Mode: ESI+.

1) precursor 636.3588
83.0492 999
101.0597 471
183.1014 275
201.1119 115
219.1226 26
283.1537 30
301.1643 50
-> Ion C30H54NO13+, likely [M+NH4]+ of C30H50O13; structure open. Confidence 0.83. tR 606 s.
Annotated peaks: 301.1643 C15H25O6+; 201.1119 C10H17O4+; 183.1014 C10H15O3+; 101.0597 C5H9O2+; 83.0492 C5H7O+

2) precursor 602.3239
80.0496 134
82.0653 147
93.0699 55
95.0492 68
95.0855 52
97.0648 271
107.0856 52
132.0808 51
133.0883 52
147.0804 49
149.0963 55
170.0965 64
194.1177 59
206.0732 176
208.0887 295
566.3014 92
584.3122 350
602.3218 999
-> Neutral losses: H2O to 584.3122, 2 H2O to 566.3014. Formula candidates: C33H49NO7P+ (100% of fragment height); C35H44N3O6+ (100% of fragment height). The first would be C33H48NO7P as [M+H]+. If C33H49NO7P+: peaks explained: 584.3122 C33H47NO6P+, 566.3014 C33H45NO5P+, 194.1177 C11H16NO2+, 170.0965 C12H12N+, 149.0963 C10H13O+, 147.0804 C10H11O+, 132.0808 C9H10N+, 107.0856 C8H11+, 97.0648 C6H9O+, 95.0855 C7H11+, 95.0492 C6H7O+, 93.0699 C7H9+, 82.0653 C5H8N+, 80.0496 C5H6N+. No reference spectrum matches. tR 607 s.

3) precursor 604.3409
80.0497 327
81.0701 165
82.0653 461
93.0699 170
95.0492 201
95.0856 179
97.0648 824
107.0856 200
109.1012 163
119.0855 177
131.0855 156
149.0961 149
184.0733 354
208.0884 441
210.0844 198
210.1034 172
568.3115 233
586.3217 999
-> By mass alone: 149.0961 C10H13O+, 131.0855 C10H11+, 119.0855 C9H11+, 109.1012 C8H13+, 107.0856 C8H11+, 97.0648 C6H9O+, 95.0856 C7H11+, 95.0492 C6H7O+, 93.0699 C7H9+, 82.0653 C5H8N+, 81.0701 C6H9+, 80.0497 C5H6N+. No confident formula. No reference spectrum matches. tR 611 s.

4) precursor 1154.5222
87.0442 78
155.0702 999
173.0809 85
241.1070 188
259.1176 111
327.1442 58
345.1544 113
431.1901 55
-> Ion C52H84NO27+, likely [M+NH4]+ of C52H80O27; structure open. Confidence 0.88. tR 611 s.
Structure candidates for C52H80O27 [M+NH4]+, most likely first: CC(O)CC(=O)OC(C)CC(=O)OC(C)CC(=O)OC(C)CC(=O)OC(C)CC(=O)OC(C)CC(=O)OC(C)CC(=O)OC(C)CC(=O)OC(C)CC(=O)OC(C)CC(=O)OC(C)CC(=O)OC(C)CC(=O)OC(C)CC(=O)O (in silico) 19%; other 81%
Annotated peaks: 431.1901 C20H31O10+; 345.1544 C16H25O8+; 327.1442 C16H23O7+; 259.1176 C12H19O6+; 241.1070 C12H17O5+; 173.0809 C8H13O4+; 155.0702 C8H11O3+; 87.0442 C4H7O2+

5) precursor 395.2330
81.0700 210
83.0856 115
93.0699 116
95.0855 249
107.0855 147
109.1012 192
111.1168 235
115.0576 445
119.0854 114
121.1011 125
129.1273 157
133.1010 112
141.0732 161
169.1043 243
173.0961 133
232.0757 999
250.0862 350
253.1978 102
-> Ion formula C24H31N2O3+; adduct and structure open. This scan alone may not settle the call. Confidence 0.98. tR 614 s.
Annotated peaks: 250.0862 C16H12NO2+; 173.0961 C12H13O+; 129.1273 C8H17O+; 119.0854 C9H11+; 111.1168 C8H15+; 109.1012 C8H13+; 107.0855 C8H11+; 95.0855 C7H11+; 93.0699 C7H9+; 83.0856 C6H11+; 81.0700 C6H9+

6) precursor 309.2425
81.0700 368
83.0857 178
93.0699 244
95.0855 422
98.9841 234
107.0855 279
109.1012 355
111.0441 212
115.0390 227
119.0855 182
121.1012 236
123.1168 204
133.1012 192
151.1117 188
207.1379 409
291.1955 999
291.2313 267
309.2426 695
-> Ion formula C19H33O3+; adduct and structure open. Confidence 1.00. tR 615 s.
Annotated peaks: 309.2426 C19H33O3+ precursor; 291.2313 C19H31O2+ (loss of H2O); 207.1379 C13H19O2+; 151.1117 C10H15O+; 123.1168 C9H15+; 119.0855 C9H11+; 115.0390 C5H7O3+; 111.0441 C6H7O2+; 109.1012 C8H13+; 107.0855 C8H11+; 95.0855 C7H11+; 93.0699 C7H9+; 83.0857 C6H11+; 81.0700 C6H9+

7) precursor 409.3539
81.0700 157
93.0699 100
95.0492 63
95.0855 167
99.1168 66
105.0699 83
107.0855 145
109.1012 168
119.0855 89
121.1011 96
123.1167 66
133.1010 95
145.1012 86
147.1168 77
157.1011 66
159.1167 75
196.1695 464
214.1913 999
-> Formula candidates: C23H45N4O2+ (100% of fragment height). The first would be C23H44N4O2 as [M+H]+. If C23H45N4O2+: peaks explained: 214.1913 C11H24N3O+, 196.1695 C12H22NO+, 159.1167 C12H15+, 157.1011 C12H13+, 147.1168 C11H15+, 123.1167 C9H15+, 119.0855 C9H11+, 109.1012 C8H13+, 107.0855 C8H11+, 105.0699 C8H9+, 99.1168 C7H15+, 95.0855 C7H11+, 95.0492 C6H7O+, 93.0699 C7H9+, 81.0700 C6H9+. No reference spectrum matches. tR 615 s.

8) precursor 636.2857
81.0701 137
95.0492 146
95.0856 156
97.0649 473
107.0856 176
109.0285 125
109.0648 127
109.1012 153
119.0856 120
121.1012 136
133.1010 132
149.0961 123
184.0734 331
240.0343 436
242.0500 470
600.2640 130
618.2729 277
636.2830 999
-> Neutral losses: 2 H2O to 600.2640. Formula candidates: C28H46NO15+ (94% of fragment height); C26H47NNaO15+ (100% of fragment height). If C28H46NO15+: main product ions: 600.2640 C28H42NO13+, 242.0500 C6H12NO9+, 240.0343 C6H10NO9+, 149.0961 C10H13O+, 119.0856 C9H11+, 109.1012 C8H13+, 109.0648 C7H9O+, 109.0285 C6H5O2+, 107.0856 C8H11+, 97.0649 C6H9O+, 95.0856 C7H11+, 95.0492 C6H7O+, 81.0701 C6H9+. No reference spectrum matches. tR 617 s.

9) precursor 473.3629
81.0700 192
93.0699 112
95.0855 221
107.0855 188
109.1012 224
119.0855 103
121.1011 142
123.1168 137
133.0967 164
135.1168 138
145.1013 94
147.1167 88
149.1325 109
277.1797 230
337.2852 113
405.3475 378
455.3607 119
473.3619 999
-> Ion formula C30H49O4+; adduct and structure open. Confidence 1.00. tR 617 s.
Annotated peaks: 473.3619 C30H49O4+ precursor; 277.1797 C17H25O3+; 149.1325 C11H17+; 147.1167 C11H15+; 135.1168 C10H15+; 123.1168 C9H15+; 119.0855 C9H11+; 109.1012 C8H13+; 107.0855 C8H11+; 95.0855 C7H11+; 93.0699 C7H9+; 81.0700 C6H9+

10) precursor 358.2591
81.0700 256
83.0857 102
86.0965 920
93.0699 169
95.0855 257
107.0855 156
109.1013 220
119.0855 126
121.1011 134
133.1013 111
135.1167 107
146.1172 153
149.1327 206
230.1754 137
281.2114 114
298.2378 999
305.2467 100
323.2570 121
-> Ion C19H36NO5+, likely [M+H]+ of C19H35NO5; structure open. Class: Carboxylic acids and derivatives. Confidence 0.81. tR 618 s.
Annotated peaks: 298.2378 C17H32NO3+ (loss of C2H4O2); 281.2114 C17H29O3+ (loss of C2H7NO2); 230.1754 C12H24NO3+; 149.1327 C11H17+; 146.1172 C7H16NO2+; 135.1167 C10H15+; 119.0855 C9H11+; 109.1013 C8H13+; 107.0855 C8H11+; 95.0855 C7H11+; 93.0699 C7H9+; 86.0965 C5H12N+; 83.0857 C6H11+; 81.0700 C6H9+

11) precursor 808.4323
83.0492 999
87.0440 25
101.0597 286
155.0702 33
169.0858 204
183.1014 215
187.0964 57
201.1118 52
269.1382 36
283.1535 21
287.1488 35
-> Ion C38H66NO17+, likely [M+NH4]+ of C38H62O17; structure open. Confidence 0.77. tR 621 s.
Annotated peaks: 201.1118 C10H17O4+; 187.0964 C9H15O4+; 183.1014 C10H15O3+; 169.0858 C9H13O3+; 101.0597 C5H9O2+; 83.0492 C5H7O+

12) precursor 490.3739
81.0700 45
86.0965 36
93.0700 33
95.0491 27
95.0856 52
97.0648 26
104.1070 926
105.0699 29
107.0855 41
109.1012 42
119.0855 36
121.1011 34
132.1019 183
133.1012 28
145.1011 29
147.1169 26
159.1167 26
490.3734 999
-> Likely LDGCC 16:0, CCCCCCCCCCCCCCCC(=O)OCC(O)COC(OCC[N+](C)(C)C)C(=O)[O-] or a close isomer (C26H51NO7, [M+H]+). Confidence 0.78. tR 622 s.
Structure candidates for C26H51NO7 [M+H]+, most likely first: LDGCC 16:0, CCCCCCCCCCCCCCCC(=O)OCC(O)COC(OCC[N+](C)(C)C)C(=O)[O-] 78%; other 22%
Annotated peaks: 490.3734 C26H52NO7+ precursor; 132.1019 C6H14NO2+; 109.1012 C8H13+; 107.0855 C8H11+; 104.1070 C5H14NO+; 95.0856 C7H11+; 81.0700 C6H9+

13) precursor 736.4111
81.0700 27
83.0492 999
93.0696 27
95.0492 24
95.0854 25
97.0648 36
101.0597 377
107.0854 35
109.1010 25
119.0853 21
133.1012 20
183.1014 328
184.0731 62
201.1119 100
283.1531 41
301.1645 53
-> Formula candidates: C35H62NO15+ (100% of fragment height). The first would be C35H58O15 as [M+NH4]+. If C35H62NO15+: assigned ions: 301.1645 C15H25O6+, 283.1531 C15H23O5+, 201.1119 C10H17O4+, 183.1014 C10H15O3+, 101.0597 C5H9O2+, 83.0492 C5H7O+. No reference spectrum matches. tR 623 s.

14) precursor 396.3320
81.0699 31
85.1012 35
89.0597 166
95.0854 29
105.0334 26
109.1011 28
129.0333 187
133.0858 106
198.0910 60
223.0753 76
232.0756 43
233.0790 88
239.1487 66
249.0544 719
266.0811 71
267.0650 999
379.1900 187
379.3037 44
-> Ion formula C20H46NO6+; adduct and structure open. This scan alone may not settle the call. Much of the strong signal is not assigned to this ion. tR 623 s.

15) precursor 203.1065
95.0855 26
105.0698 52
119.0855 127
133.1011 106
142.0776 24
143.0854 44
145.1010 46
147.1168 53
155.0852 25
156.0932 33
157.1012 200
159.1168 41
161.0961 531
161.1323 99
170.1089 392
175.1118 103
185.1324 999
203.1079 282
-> Ion formula C13H15O2+; adduct and structure open. tR 624 s.

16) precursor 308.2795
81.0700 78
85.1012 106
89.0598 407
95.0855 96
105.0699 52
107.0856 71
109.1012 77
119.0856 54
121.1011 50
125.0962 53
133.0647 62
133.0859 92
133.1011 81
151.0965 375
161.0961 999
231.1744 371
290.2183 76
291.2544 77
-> Ion formula probably C16H38NO4+. tR 625 s.

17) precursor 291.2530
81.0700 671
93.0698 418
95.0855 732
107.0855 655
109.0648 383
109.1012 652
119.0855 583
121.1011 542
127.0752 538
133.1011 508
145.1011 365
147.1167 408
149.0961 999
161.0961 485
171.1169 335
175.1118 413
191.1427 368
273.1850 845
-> Ion formula probably C16H35O4+. This scan alone may not settle the call. tR 625 s.

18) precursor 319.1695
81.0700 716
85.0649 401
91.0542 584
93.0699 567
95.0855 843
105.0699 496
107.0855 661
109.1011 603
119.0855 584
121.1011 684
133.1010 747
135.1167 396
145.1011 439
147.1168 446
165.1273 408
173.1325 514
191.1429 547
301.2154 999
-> By mass alone: 173.1325 C13H17+, 165.1273 C11H17O+, 147.1168 C11H15+, 135.1167 C10H15+, 119.0855 C9H11+, 109.1011 C8H13+, 107.0855 C8H11+, 105.0699 C8H9+, 95.0855 C7H11+, 93.0699 C7H9+, 91.0542 C7H7+, 85.0649 C5H9O+, 81.0700 C6H9+. No confident formula. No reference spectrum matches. tR 625 s.

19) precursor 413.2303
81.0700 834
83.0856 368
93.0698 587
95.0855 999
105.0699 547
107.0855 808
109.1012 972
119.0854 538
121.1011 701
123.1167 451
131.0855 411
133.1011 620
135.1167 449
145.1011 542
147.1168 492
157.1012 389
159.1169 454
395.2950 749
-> Ion C18H38O8P+, likely [M+H]+ of C18H37O8P; structure open. This scan alone may not settle the call. Confidence 0.88. tR 626 s.
Structure candidates for C18H37O8P [M+H]+, most likely first: CCCCOCCOP(=O)(OCCOCCCC)OCC(=O)OCCCC (in silico) 14%; other 86%
Annotated peaks: 159.1169 C12H15+; 157.1012 C12H13+; 147.1168 C11H15+; 135.1167 C10H15+; 131.0855 C10H11+; 123.1167 C9H15+; 119.0854 C9H11+; 109.1012 C8H13+; 107.0855 C8H11+; 105.0699 C8H9+; 95.0855 C7H11+; 93.0698 C7H9+; 83.0856 C6H11+; 81.0700 C6H9+

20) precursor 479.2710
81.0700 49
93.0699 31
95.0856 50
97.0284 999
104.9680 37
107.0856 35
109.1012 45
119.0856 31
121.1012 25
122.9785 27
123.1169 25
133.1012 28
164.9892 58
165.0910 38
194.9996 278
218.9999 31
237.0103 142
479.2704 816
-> By mass alone: 97.0284 C5H5O2+. Formula candidates: C30H40O3P+ (90% of fragment height); C20H39N4O9+ (90% of fragment height). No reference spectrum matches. tR 630 s.

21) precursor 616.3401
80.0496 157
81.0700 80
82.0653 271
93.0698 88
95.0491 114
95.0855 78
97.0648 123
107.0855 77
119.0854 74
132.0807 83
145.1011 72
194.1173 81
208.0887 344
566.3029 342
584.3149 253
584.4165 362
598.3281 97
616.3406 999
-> Neutral losses: H2O to 598.3281, CH4O to 584.3149. By mass alone: 132.0807 C9H10N+, 119.0854 C9H11+, 107.0855 C8H11+, 97.0648 C6H9O+, 95.0855 C7H11+, 95.0491 C6H7O+, 93.0698 C7H9+, 82.0653 C5H8N+, 81.0700 C6H9+, 80.0496 C5H6N+. No confident formula. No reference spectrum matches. tR 631 s.

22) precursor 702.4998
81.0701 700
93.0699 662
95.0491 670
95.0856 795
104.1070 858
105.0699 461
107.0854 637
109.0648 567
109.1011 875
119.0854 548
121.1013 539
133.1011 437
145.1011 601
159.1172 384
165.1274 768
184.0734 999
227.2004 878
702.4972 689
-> By mass alone: 165.1274 C11H17O+, 159.1172 C12H15+, 119.0854 C9H11+, 109.1011 C8H13+, 109.0648 C7H9O+, 107.0854 C8H11+, 105.0699 C8H9+, 104.1070 C5H14NO+, 95.0856 C7H11+, 95.0491 C6H7O+, 93.0699 C7H9+, 81.0701 C6H9+. No confident formula. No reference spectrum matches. tR 635 s.

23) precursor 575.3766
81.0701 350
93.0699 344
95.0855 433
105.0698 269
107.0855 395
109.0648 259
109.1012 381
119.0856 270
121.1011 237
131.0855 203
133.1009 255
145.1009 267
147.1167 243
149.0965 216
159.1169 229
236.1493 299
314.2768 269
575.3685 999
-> By mass alone: 159.1169 C12H15+, 149.0965 C10H13O+, 147.1167 C11H15+, 131.0855 C10H11+, 119.0856 C9H11+, 109.1012 C8H13+, 109.0648 C7H9O+, 107.0855 C8H11+, 105.0698 C8H9+, 95.0855 C7H11+, 93.0699 C7H9+, 81.0701 C6H9+. No confident formula. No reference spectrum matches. tR 638 s.

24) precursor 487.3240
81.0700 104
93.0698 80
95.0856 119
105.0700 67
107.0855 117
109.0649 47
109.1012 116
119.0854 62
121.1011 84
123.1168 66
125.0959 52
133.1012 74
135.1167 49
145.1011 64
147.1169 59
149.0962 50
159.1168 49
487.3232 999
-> Tentatively CCCCCCCCCCCC(=O)OCCOCCOCCOCCOCCOCCO or a related isomer (C24H48O8, [M+Na]+). This ion alone may not settle the call. Confidence 0.50. tR 639 s.
Annotated peaks: 487.3232 C24H48NaO8+ precursor; 159.1168 C12H15+; 149.0962 C10H13O+; 147.1169 C11H15+; 135.1167 C10H15+; 125.0959 C8H13O+; 123.1168 C9H15+; 119.0854 C9H11+; 109.1012 C8H13+; 109.0649 C7H9O+; 107.0855 C8H11+; 105.0700 C8H9+; 95.0856 C7H11+; 93.0698 C7H9+; 81.0700 C6H9+

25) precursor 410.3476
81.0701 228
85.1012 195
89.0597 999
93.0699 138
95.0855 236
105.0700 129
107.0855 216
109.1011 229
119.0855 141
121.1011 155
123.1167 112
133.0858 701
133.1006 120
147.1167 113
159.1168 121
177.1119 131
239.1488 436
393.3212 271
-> Tentatively 2-[2-[2-[2-(2-undecoxyethoxy)ethoxy]ethoxy]ethoxy]ethanol, CCCCCCCCCCCOCCOCCOCCOCCOCCO or a related isomer (C21H44O6, [M+NH4]+). This scan alone may not settle the call. Confidence 0.50. tR 641 s.
Structure candidates for C21H44O6 [M+NH4]+, most likely first: 2-[2-[2-[2-(2-undecoxyethoxy)ethoxy]ethoxy]ethoxy]ethanol, CCCCCCCCCCCOCCOCCOCCOCCOCCO 37%; other 63%
Annotated peaks: 393.3212 C21H45O6+ (loss of NH3); 239.1488 C10H23O6+; 159.1168 C12H15+; 147.1167 C11H15+; 123.1167 C9H15+; 119.0855 C9H11+; 109.1011 C8H13+; 107.0855 C8H11+; 105.0700 C8H9+; 95.0855 C7H11+; 93.0699 C7H9+; 85.1012 C6H13+; 81.0701 C6H9+

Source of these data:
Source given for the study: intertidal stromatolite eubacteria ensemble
Acquired on: Q Exactive
Method: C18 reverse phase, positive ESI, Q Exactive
Setting: stromatolite barrage pool
Material: pool water (dissolved organic matter)
Site: S7
Data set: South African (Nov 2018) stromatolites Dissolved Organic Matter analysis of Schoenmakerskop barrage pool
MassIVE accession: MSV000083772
